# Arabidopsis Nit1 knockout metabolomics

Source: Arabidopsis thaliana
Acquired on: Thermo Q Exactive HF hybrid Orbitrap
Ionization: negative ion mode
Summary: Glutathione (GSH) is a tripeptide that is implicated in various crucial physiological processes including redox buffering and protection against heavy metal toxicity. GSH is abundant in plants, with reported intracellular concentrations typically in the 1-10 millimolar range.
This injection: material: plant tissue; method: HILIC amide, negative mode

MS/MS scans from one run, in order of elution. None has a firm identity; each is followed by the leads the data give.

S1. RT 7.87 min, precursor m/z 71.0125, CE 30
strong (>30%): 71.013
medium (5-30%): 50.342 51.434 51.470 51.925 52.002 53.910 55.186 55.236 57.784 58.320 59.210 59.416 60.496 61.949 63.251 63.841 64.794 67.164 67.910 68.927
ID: Reads as inorganic or metal-containing ion.

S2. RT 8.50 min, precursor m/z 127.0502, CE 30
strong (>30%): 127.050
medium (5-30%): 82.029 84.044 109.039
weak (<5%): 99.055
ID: C5H7N2O2-; most likely C5H8N2O2 as [M-H]-. No structure assigned.
Peaks:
m/z 127.050 C5H7N2O2- precursor
m/z 109.039 C5H5N2O- loss of H2O
m/z 99.055 C4H7N2O- loss of CO
m/z 84.044 C4H6NO- loss of HNCO
m/z 82.029 C4H4NO- loss of CH3NO

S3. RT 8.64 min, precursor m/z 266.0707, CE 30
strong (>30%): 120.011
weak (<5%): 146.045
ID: Ion formula probably C9H16NO6S-.
Peaks:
m/z 120.011 C3H6NO2S- loss of C6H10O4

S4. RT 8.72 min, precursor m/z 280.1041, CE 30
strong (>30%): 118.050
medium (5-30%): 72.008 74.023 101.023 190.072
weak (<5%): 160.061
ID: Losses from the precursor: C6H10O5 to 118.050. Formula candidates: C10H18NO8- (100% of fragment height); C11H22NO3S2- (92% of fragment height). If C10H18NO8-: fragments: 190.072 C7H12NO5-, 160.061 C6H10NO4-, 118.050 C4H8NO3-, 101.023 C4H5O3-, 74.023 C2H4NO2-, 72.008 C2H2NO2-. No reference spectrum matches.

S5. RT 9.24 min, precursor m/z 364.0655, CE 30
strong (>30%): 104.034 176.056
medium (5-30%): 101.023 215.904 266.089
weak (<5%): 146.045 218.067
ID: Low-mass fragments fit 104.034 C3H6NO3-, 101.023 C4H5O3-. No formula scored well. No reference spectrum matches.

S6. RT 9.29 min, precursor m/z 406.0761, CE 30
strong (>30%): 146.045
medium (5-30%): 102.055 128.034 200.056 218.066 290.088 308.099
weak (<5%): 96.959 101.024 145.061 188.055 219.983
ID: Losses from the precursor: H3PO4 to 308.099. Low-mass fragments fit 128.034 C5H6NO3-, 102.055 C4H8NO2-. No formula scored well. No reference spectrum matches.

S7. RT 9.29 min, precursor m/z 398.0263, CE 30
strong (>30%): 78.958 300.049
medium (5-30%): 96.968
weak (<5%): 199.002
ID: C8H18NO13P2-; most likely C8H19NO13P2 as [M-H]-. No structure assigned.

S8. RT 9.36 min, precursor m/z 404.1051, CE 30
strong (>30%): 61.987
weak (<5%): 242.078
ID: No formula scored well. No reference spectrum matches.

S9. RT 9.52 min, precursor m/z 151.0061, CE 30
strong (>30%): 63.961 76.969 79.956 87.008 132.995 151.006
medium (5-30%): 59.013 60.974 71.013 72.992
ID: Ion formula probably C4H7O4S-.
Peaks:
m/z 151.006 C4H7O4S- precursor
m/z 132.995 C4H5O3S- loss of H2O
m/z 87.008 C3H3O3- loss of CH4OS
m/z 76.969 CHO2S- loss of C3H6O2
m/z 72.992 C2HO3- loss of C2H6OS
m/z 71.013 C3H3O2- loss of CH4O2S
m/z 60.974 CHOS- loss of C3H6O3
m/z 59.013 C2H3O2- loss of C2H4O2S

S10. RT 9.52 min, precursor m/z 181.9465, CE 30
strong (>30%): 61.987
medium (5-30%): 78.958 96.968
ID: Reads as inorganic or metal-containing ion.

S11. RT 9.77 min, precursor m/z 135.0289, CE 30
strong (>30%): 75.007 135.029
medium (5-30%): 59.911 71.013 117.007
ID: Ion formula C4H7O5-; adduct and structure open. A better scan would help confirm this.
Peaks:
m/z 135.029 C4H7O5- precursor
m/z 75.007 C2H3O3- loss of C2H4O2
m/z 71.013 C3H3O2- loss of CH2O2 + H2O

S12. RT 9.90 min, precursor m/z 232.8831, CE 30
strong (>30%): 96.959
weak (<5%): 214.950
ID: Reads as inorganic or metal-containing ion.

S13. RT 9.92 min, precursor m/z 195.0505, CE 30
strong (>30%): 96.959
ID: Ion formula C6H11O7-; adduct and structure open. A better scan would help confirm this. Much of the strong signal is not assigned to this ion. The spectrum may be mixed.

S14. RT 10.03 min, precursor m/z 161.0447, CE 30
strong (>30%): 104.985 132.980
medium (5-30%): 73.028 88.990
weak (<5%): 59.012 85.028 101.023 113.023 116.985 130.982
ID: C6H9O5-; most likely C6H10O5 as [M-H]-. No structure assigned. Much of the strong signal is not assigned to this ion. The spectrum may be mixed.

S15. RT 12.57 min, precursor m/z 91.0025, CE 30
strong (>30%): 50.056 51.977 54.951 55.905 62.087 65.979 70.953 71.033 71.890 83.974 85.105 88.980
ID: Reads as inorganic or metal-containing ion.

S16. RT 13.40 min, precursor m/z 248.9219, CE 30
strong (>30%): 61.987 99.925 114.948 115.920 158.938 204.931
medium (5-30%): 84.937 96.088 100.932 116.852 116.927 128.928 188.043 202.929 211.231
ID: Reads as inorganic or metal-containing ion.
